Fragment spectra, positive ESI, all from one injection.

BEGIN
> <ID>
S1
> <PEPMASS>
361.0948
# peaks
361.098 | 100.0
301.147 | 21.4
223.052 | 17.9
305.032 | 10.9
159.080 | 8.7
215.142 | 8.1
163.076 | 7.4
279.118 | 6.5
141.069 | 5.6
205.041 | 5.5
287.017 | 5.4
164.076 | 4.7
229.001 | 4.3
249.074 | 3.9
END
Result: Neutral losses: C4H8 to 305.032. Low-mass fragments fit 141.069 C11H9+. RT 4.6 min.

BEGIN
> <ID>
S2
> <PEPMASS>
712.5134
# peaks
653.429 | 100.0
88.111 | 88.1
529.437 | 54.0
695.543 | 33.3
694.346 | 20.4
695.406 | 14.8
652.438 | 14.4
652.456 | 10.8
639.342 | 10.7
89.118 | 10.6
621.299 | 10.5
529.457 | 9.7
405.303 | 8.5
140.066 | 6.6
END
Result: Low-mass fragments fit 88.111 C5H14N+. RT 4.7 min.

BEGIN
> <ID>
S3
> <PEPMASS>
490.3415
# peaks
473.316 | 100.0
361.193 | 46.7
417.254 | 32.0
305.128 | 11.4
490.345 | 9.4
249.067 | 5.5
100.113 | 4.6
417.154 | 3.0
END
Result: Tentative composition C29H49NO3P+. RT 4.7 min.
Annotated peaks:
  249.067 C13H14O3P+
  305.128 C17H22O3P+
  361.193 C21H30O3P+
  417.254 C25H38O3P+ loss of C4H11N
  473.316 C29H46O3P+ loss of NH3
  490.345 precursor
Chance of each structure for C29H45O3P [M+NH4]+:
  bis(2,4-ditert-butylphenyl) methyl phosphite, COP(Oc1ccc(C(C)(C)C)cc1C(C)(C)C)Oc1ccc(C(C)(C)C)cc1C(C)(C)C 30%
  CC(C)(C)c1ccc(OP(C)(=O)Oc2ccc(C(C)(C)C)cc2C(C)(C)C)c(C(C)(C)C)c1 11%
  not listed 59%

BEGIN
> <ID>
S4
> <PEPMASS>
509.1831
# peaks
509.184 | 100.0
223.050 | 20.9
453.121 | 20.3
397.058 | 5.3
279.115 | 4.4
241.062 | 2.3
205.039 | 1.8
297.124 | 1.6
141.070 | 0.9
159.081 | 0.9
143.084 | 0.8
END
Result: Likely metal adduct ion. RT 4.7 min.

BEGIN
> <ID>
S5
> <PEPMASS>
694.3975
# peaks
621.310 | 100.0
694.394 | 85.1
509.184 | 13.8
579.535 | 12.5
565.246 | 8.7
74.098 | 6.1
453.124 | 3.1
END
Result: Ranked ion formulas (unconfirmed): C37H60NO9S+ (81% of fragment height). RT 4.8 min.

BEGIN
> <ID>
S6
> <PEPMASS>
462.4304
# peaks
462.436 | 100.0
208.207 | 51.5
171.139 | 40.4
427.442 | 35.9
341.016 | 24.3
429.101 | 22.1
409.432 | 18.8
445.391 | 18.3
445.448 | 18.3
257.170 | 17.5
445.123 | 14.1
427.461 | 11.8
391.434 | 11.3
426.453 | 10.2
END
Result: Neutral losses: HCl to 426.453. RT 5.0 min.

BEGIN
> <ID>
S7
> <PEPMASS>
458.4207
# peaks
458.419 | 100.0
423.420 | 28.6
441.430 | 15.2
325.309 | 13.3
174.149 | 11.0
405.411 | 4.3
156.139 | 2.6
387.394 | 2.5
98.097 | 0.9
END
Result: Tentative composition C27H56NO4+. This scan alone may not settle the call. RT 5.0 min.

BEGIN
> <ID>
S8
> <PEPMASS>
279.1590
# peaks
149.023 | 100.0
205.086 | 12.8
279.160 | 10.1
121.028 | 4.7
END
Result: Tentatively Dibutyl phthalate, CCCCOC(=O)c1ccccc1C(=O)OCCCC or a related isomer (C16H22O4, [M+H]+). Likely class: Benzene and substituted derivatives. RT 5.0 min.
Annotated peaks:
  121.028 C7H5O2+
  149.023 C8H5O3+
  205.086 C12H13O3+ loss of C4H10O
  279.160 precursor
Chance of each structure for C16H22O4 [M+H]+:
  Dibutyl phthalate, CCCCOC(=O)c1ccccc1C(=O)OCCCC 34%
  Octyl hydrogen phthalate, CCCCCCCCOC(=O)c1ccccc1C(=O)O 13%
  Butyl isobutyl phthalate, CCCCOC(=O)c1ccccc1C(=O)OCC(C)C 9%
  Diisobutyl phthalate, CC(C)COC(=O)c1ccccc1C(=O)OCC(C)C 6%
  not listed 38%

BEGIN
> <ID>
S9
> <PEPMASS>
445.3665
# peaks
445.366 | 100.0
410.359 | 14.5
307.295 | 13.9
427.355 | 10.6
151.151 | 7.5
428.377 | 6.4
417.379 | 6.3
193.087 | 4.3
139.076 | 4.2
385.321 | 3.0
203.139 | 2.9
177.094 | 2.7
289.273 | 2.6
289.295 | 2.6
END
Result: Ion formula C29H49O3+; adduct and structure open. This scan alone may not settle the call. RT 5.1 min.

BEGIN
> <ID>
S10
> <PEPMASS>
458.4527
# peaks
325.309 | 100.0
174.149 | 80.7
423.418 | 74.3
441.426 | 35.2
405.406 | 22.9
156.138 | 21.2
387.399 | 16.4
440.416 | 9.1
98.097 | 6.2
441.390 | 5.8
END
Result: Neutral losses: NH3 to 441.426, H2O + NH3 to 423.418. Low-mass fragments fit 98.097 C6H12N+. RT 5.2 min.

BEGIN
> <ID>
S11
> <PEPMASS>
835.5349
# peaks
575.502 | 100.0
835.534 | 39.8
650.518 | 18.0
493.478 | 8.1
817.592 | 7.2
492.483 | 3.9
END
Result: Ion C43H80O13P+, likely [M+H]+ of C43H79O13P; structure open. Likely class: Glycerophospholipids. RT 5.2 min.
Annotated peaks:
  493.478 C36H61+
  575.502 C37H67O4+
  835.534 precursor

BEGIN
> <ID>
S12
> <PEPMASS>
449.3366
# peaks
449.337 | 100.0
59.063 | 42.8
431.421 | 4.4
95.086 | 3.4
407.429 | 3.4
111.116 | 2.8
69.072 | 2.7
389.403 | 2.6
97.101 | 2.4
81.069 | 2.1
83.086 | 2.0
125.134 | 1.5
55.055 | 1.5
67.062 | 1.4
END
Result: Low-mass fragments fit 111.116 C8H15+, 97.101 C7H13+, 95.086 C7H11+, 81.069 C6H9+. RT 5.3 min.

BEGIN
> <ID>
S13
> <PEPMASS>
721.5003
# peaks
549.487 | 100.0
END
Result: Tentative composition C38H74O10P+. RT 5.3 min.
Annotated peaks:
  549.487 C35H65O4+

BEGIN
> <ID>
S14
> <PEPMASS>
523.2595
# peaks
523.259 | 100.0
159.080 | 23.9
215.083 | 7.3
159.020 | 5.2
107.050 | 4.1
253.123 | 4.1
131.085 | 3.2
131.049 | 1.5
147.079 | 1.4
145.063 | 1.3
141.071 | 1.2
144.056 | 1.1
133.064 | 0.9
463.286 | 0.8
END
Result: Low-mass fragments fit 131.085 C10H11+, 107.050 C7H7O+. RT 5.3 min.

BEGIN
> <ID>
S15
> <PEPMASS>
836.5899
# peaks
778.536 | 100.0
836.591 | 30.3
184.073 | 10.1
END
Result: A weak lead: Hex2Cer 32:1;O2, C44H83NO13, [M+H]+. The selected precursor is its M+2 isotope peak. RT 5.4 min.

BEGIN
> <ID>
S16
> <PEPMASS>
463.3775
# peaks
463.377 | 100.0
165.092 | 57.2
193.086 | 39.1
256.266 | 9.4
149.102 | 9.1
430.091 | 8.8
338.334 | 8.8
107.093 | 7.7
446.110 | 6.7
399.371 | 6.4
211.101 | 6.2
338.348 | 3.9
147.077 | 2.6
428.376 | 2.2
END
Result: Ranked ion formulas (unconfirmed): C29H51O4+ (33% of fragment height). Low-mass fragments fit 165.092 C10H13O2+. RT 5.4 min.

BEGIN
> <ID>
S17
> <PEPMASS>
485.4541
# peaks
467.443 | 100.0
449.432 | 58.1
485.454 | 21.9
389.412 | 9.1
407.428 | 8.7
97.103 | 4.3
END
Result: Neutral losses: H2O to 467.443, 2 H2O to 449.432. RT 5.4 min.

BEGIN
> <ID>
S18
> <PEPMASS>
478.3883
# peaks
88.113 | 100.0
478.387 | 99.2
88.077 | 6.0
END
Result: Tentative composition C29H52NO4+. RT 5.5 min.
Annotated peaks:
  88.113 C5H14N+
  478.387 precursor

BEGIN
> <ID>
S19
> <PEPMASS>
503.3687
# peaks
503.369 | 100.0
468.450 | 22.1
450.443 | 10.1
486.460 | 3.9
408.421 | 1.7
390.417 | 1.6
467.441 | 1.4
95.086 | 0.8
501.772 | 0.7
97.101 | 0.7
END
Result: Ion formula C29H52NaO5+; adduct and structure open. This ion alone may not settle the call. RT 5.5 min.

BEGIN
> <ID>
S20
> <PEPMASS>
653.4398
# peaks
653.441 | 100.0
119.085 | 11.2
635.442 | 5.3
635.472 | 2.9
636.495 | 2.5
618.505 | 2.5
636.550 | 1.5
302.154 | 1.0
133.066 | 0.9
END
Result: Tentative composition C40H61O7+. This ion alone may not settle the call. RT 5.5 min.

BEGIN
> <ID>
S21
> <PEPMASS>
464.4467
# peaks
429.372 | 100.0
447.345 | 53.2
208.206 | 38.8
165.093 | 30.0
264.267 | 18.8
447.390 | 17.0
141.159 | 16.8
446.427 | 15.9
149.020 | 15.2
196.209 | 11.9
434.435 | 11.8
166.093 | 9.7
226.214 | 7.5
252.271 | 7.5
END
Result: Neutral losses: CH2O to 434.435. RT 5.5 min.

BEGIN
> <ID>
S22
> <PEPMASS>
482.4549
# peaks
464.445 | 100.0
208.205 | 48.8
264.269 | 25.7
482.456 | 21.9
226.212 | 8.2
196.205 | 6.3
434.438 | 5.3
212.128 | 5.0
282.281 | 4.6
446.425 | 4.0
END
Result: A weak lead: Cer 30:1;O2, C30H59NO3, [M+H]+. RT 5.5 min.
Annotated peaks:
  196.205 C13H26N+
  208.205 C14H26N+
  264.269 C18H34N+
  282.281 C18H36NO+
  434.438 C29H56NO+ loss of CH4O2
  464.445 C30H58NO2+ loss of H2O
  482.456 precursor

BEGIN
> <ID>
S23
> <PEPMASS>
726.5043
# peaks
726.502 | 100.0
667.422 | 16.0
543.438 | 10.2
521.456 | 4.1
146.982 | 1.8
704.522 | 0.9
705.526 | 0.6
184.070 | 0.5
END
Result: Ion formula C38H74NNaO8P+; adduct and structure open. Likely class: Glycerophospholipids. RT 5.6 min.
Annotated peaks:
  146.982 C2H5NaO4P+
  726.502 precursor

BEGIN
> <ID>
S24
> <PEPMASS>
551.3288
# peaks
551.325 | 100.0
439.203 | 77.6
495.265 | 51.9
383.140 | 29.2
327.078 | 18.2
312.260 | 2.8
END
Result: Tentatively bis(2,4-ditert-butylphenyl) phenyl phosphate, CC(C)(C)c1ccc(OP(=O)(Oc2ccccc2)Oc2ccc(C(C)(C)C)cc2C(C)(C)C)c(C(C)(C)C)c1 (C34H47O4P, [M+H]+). Likely class: Organic phosphoric acids and derivatives. RT 5.6 min.
Annotated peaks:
  327.078 C18H16O4P+
  383.140 C22H24O4P+
  439.203 C26H32O4P+
  495.265 C30H40O4P+ loss of C4H8
  551.325 precursor
Chance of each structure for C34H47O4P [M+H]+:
  bis(2,4-ditert-butylphenyl) phenyl phosphate, CC(C)(C)c1ccc(OP(=O)(Oc2ccccc2)Oc2ccc(C(C)(C)C)cc2C(C)(C)C)c(C(C)(C)C)c1 55%
  not listed 45%

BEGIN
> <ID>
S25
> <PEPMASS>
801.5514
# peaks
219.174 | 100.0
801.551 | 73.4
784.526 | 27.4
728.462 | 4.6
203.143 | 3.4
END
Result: Tentatively Irganox 3114, CC(C)(C)c1cc(Cn2c(=O)n(Cc3cc(C(C)(C)C)c(O)c(C(C)(C)C)c3)c(=O)n(Cc3cc(C(C)(C)C)c(O)c(C(C)(C)C)c3)c2=O)cc(C(C)(C)C)c1O (C48H69N3O6, [M+NH4]+). Likely class: Benzene and substituted derivatives. RT 5.7 min.
Annotated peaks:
  219.174 C15H23O+
  728.462 C44H62N3O6+ loss of C4H11N
  784.526 C48H70N3O6+ loss of NH3
  801.551 precursor
Chance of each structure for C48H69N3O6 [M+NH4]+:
  Irganox 3114, CC(C)(C)c1cc(Cn2c(=O)n(Cc3cc(C(C)(C)C)c(O)c(C(C)(C)C)c3)c(=O)n(Cc3cc(C(C)(C)C)c(O)c(C(C)(C)C)c3)c2=O)cc(C(C)(C)C)c1O 66%
  not listed 34%

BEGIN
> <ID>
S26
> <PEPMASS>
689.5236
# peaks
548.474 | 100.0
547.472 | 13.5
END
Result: Ranked ion formulas (unconfirmed): C37H74N2O7P+ (89% of fragment height). RT 5.8 min.

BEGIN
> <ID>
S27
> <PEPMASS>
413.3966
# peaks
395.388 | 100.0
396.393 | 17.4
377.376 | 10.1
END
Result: Tentative composition C26H53O3+. RT 5.9 min.
Annotated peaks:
  377.376 C26H49O+ loss of 2 H2O
  395.388 C26H51O2+ loss of H2O

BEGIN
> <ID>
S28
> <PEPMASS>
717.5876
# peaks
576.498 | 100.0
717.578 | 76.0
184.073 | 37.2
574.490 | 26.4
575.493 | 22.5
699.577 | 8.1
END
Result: Ranked ion formulas (unconfirmed): C40H82N2O6P+ (100% of fragment height). The first would be C40H81N2O6P as [M+H]+. Assuming C40H82N2O6P+: main product ions: 699.577 C40H80N2O5P+, 184.073 C5H15NO4P+. RT 5.9 min.

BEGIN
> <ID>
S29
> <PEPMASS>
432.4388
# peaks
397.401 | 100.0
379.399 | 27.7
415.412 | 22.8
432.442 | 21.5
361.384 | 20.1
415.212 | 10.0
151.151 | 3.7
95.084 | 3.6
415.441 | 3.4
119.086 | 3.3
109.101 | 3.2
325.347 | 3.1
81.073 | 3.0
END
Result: Neutral losses: NH3 to 415.412, H2O + NH3 to 397.401. RT 5.9 min.

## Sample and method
Study design: Aedes albopictus were reared under short-day (diapause-inducing) or long-day (diapause-averting) photoperiod. Eggs were snap-frozen 11 days after oviposition. The study compares metabolomic and lipidomic profiles of diapausing and non-diapausing eggs.
Method: QTOF positive mode
Run type: pooled QC
Project: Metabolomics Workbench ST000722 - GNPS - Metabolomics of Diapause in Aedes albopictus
Tags: Metabolomics Workbench, ST000722, MS analysis
